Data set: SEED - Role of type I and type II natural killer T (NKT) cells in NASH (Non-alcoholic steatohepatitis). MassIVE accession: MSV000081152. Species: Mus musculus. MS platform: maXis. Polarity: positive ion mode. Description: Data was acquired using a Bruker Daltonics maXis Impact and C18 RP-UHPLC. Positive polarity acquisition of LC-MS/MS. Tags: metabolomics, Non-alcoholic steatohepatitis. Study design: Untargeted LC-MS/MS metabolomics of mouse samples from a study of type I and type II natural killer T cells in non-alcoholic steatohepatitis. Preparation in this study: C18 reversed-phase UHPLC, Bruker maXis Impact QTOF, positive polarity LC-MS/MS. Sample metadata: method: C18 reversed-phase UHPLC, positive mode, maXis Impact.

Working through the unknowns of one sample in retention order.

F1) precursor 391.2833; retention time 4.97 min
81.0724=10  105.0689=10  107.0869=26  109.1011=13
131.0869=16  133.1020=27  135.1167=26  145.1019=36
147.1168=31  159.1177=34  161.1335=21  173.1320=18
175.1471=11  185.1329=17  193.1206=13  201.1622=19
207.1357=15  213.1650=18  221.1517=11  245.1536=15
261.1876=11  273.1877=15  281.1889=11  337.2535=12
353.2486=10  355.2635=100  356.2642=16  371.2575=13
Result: C24H39O4+; most likely C24H38O4 as [M+H]+. No structure assigned. Likely class: Steroids and steroid derivatives.
Structure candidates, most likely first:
  CC(CCC(=O)O)C1CCC2C3CC(=O)C4CC(O)CCC4(C)C3CCC12C as [M+H]+ 16%
  3beta,7beta-Dihydroxychol-5-en-24-oic Acid, CC(CCC(=O)O)C1CCC2C3C(O)C=C4CC(O)CCC4(C)C3CCC12C as [M+H]+ 6%
  Muricholic acid, CC(CCC(=O)O)C1CCC2C3C(O)C(O)C4CC(O)CCC4(C)C3CCC12C as [M+H-H2O]+ 4%
  12alpha-hydroxy-3-oxo-5beta-cholan-24-oate, CC(CCC(=O)O)C1CCC2C3CCC4CC(=O)CCC4(C)C3CC(O)C12C as [M+H]+ 4%
  none of these 70%
Peak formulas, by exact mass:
  355.2635 = C24H35O2+ (2 H2O lost)
  337.2535 = C24H33O+ (3 H2O lost)
  245.1536 = C16H21O2+
  185.1329 = C14H17+
  173.1320 = C13H17+
  161.1335 = C12H17+
  159.1177 = C12H15+
  147.1168 = C11H15+
  145.1019 = C11H13+
  135.1167 = C10H15+
  133.1020 = C10H13+
  109.1011 = C8H13+

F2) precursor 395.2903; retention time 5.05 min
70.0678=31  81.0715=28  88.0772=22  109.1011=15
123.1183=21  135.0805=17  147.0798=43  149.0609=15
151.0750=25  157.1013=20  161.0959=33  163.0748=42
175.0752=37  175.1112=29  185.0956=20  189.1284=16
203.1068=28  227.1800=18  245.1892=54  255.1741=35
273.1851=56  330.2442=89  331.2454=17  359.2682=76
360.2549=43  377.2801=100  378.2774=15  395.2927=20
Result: Ion formula probably C22H39N2O4+.
Peak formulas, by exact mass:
  395.2927 = precursor
  377.2801 = C22H37N2O3+ (H2O lost)
  360.2549 = C22H34NO3+ (H2O + NH3 lost)
  359.2682 = C22H35N2O2+ (2 H2O lost)
  330.2442 = C21H32NO2+ (CH7NO2 lost)
  245.1892 = C17H25O+
  203.1068 = C13H15O2+
  189.1284 = C13H17O+
  185.0956 = C13H13O+
  175.1112 = C12H15O+
  175.0752 = C11H11O2+
  163.0748 = C10H11O2+
  161.0959 = C11H13O+
  157.1013 = C12H13+
  151.0750 = C9H11O2+
  147.0798 = C10H11O+
  135.0805 = C9H11O+
  109.1011 = C8H13+

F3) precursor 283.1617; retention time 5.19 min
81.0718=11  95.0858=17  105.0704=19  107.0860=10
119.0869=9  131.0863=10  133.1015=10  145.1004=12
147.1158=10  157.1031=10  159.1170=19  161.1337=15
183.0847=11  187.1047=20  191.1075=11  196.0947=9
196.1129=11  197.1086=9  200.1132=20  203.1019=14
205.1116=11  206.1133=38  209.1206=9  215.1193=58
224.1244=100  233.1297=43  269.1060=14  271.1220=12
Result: Low-mass fragments fit 95.0858 C7H11+. No formula scored well. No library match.

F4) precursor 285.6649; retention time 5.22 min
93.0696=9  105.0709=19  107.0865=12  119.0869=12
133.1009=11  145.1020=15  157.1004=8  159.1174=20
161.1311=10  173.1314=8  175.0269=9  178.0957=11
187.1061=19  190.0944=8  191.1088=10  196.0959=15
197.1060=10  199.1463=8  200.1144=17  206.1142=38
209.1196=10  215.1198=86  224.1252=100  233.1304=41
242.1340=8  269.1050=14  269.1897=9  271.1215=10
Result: No formula scored well. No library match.

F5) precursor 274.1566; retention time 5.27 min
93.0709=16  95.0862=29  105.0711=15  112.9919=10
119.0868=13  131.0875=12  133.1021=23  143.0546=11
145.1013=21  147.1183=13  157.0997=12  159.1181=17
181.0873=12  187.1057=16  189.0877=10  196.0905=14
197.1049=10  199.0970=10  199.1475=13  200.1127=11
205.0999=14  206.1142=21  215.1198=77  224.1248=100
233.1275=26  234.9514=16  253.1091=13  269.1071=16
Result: Low-mass fragments fit 145.1013 C11H13+, 95.0862 C7H11+. No formula scored well. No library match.

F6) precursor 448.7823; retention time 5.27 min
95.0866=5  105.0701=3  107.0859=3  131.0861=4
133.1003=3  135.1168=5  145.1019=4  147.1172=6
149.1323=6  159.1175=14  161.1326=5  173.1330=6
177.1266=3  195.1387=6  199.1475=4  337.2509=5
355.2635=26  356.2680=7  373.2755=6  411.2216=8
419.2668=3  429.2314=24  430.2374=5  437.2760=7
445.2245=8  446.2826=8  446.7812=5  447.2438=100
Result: Low-mass fragments fit 173.1330 C13H17+, 159.1175 C12H15+, 149.1323 C11H17+, 147.1172 C11H15+. No formula scored well. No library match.

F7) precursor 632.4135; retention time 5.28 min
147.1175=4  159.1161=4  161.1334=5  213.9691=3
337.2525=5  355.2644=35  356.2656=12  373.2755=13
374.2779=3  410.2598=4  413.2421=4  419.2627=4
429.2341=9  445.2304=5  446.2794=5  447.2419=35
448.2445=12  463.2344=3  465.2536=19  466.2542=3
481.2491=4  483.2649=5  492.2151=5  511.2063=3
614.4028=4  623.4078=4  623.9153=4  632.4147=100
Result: Losses from the precursor: H2O to 614.4028. Low-mass fragments fit 147.1175 C11H15+. No formula scored well. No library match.

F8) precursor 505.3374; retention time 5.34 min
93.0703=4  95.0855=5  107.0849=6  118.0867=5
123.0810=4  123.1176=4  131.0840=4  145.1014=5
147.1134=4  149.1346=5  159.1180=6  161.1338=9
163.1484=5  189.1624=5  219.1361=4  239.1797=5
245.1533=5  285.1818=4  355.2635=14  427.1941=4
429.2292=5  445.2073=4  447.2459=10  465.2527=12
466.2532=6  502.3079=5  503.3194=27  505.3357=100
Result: Low-mass fragments fit 163.1484 C12H19+, 147.1134 C6H15N2O2+, 145.1014 C11H13+, 123.0810 C8H11O+, 118.0867 C5H12NO2+, 95.0855 C7H11+, 93.0703 C7H9+. No formula scored well. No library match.

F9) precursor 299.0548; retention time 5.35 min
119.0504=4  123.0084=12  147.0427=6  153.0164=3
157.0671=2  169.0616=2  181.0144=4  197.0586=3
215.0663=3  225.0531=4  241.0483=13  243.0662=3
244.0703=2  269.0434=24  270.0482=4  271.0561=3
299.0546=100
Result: Ion formula probably C16H11O6+. This scan alone may not settle the call.

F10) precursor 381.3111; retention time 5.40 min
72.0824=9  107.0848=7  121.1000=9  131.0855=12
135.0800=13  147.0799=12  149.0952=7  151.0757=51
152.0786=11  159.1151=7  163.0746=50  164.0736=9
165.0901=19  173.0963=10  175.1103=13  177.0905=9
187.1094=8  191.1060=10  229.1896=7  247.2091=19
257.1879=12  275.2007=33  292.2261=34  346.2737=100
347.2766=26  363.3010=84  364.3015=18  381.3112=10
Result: Ion formula probably C22H41N2O3+.
Peak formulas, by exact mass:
  381.3112 = precursor
  363.3010 = C22H39N2O2+ (H2O lost)
  346.2737 = C22H36NO2+ (H2O + NH3 lost)
  191.1060 = C12H15O2+
  177.0905 = C11H13O2+
  173.0963 = C12H13O+
  163.0746 = C10H11O2+
  151.0757 = C9H11O2+
  147.0799 = C10H11O+
  135.0800 = C9H11O+
  131.0855 = C10H11+
  107.0848 = C8H11+

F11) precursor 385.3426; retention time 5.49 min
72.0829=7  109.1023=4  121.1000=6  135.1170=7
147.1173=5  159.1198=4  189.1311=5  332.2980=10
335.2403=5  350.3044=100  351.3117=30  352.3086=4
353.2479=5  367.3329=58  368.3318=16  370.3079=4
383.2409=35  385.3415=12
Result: C22H45N2O3+; most likely C22H44N2O3 as [M+H]+. No structure assigned.
Peak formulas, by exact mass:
  385.3415 = precursor
  367.3329 = C22H43N2O2+ (H2O lost)
  350.3044 = C22H40NO2+ (H2O + NH3 lost)
  147.1173 = C11H15+
  135.1170 = C10H15+

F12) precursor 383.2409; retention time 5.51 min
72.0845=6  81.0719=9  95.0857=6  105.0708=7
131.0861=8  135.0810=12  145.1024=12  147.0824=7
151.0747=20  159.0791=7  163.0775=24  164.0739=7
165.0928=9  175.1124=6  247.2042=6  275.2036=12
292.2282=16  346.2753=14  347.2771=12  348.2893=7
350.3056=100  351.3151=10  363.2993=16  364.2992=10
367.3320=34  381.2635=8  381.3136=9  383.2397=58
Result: Low-mass fragments fit 135.0810 C9H11O+, 131.0861 C10H11+, 95.0857 C7H11+. No formula scored well. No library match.

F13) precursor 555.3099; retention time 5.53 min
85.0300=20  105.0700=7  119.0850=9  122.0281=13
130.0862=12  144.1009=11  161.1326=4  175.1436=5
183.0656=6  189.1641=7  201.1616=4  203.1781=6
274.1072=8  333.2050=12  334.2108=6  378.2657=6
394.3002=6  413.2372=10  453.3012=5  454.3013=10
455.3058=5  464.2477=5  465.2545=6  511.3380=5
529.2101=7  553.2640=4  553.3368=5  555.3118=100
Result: Losses from the precursor: C3H9NO2 to 464.2477. Low-mass fragments fit 161.1326 C12H17+, 130.0862 C6H12NO2+, 119.0850 C9H11+, 105.0700 C8H9+. No formula scored well. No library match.

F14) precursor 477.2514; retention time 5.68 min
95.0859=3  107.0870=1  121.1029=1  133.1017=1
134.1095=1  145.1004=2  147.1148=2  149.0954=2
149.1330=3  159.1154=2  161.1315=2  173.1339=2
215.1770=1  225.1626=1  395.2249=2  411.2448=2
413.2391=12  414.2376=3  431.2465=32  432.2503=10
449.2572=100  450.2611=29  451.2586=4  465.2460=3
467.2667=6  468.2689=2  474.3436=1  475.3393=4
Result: Losses from the precursor: CO to 449.2572, CH2O2 to 431.2465. No formula scored well. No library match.

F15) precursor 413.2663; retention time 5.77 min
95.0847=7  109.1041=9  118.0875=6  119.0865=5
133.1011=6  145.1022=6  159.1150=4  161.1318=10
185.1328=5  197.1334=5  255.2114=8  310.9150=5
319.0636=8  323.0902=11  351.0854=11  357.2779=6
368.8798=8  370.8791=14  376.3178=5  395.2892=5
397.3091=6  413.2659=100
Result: C24H38NaO4+; most likely C24H38O4 as [M+Na]+. No structure assigned.

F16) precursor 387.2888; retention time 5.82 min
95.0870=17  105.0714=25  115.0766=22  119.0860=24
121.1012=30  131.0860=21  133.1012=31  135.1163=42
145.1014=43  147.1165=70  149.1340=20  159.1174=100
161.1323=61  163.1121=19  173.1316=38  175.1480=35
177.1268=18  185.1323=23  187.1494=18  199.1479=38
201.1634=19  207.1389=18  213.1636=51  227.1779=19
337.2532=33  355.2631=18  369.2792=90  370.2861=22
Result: [M+H-2H2O]+ of C25H42O5; probably COC(=O)CCC(C)C1CCC2C3C(O)C(O)C4CC(O)CCC4(C)C3CCC12C or a near isomer. Likely class: Steroids and steroid derivatives.
Structure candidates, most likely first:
  COC(=O)CCC(C)C1CCC2C3C(O)C(O)C4CC(O)CCC4(C)C3CCC12C as [M+H-2H2O]+ 23%
  COC(=O)CCC(C)C1CCC2C3C(O)CC4(O)CC(O)CCC4(C)C3CCC12C as [M+H-2H2O]+ 8%
  COC(=O)CCC(C)C1CCC2C3CC(=O)C4CC(O)CCC4(C)C3CCC12C as [M+H-H2O]+ 4%
  none of these 65%
Peak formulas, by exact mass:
  370.2861 = C25H38O2+•
  369.2792 = C25H37O2+ (H2O lost)
  355.2631 = C24H35O2+ (CH4O lost)
  337.2532 = C24H33O+ (CH6O2 lost)
  213.1636 = C16H21+
  207.1389 = C13H19O2+
  201.1634 = C15H21+
  199.1479 = C15H19+
  185.1323 = C14H17+
  177.1268 = C12H17O+
  175.1480 = C13H19+
  173.1316 = C13H17+
  163.1121 = C11H15O+
  161.1323 = C12H17+
  159.1174 = C12H15+
  147.1165 = C11H15+
  145.1014 = C11H13+
  135.1163 = C10H15+
  133.1012 = C10H13+
  131.0860 = C10H11+
  121.1012 = C9H13+
  119.0860 = C9H11+

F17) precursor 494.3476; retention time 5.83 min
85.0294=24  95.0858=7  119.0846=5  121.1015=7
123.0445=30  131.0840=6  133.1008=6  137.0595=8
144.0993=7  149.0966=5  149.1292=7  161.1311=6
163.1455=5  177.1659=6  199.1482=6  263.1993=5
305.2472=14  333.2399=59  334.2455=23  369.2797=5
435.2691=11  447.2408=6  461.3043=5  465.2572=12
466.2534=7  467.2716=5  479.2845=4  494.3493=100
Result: Ion formula probably C28H48NO6+.

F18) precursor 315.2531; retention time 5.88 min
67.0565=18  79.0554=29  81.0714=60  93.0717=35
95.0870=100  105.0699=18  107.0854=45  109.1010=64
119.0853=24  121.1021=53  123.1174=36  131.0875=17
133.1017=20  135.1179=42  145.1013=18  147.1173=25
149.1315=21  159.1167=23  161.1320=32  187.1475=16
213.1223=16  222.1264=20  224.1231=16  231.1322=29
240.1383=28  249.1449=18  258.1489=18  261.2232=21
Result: C18H35O4+; most likely C18H34O4 as [M+H]+. No structure assigned.

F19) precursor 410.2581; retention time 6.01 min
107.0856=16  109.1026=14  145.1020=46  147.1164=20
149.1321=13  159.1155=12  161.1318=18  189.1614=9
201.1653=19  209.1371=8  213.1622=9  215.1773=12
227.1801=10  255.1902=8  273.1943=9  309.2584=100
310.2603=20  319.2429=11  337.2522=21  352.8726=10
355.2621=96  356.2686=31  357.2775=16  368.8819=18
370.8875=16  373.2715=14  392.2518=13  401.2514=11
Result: Low-mass fragments fit 149.1321 C11H17+, 147.1164 C11H15+, 107.0856 C8H11+. No formula scored well. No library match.
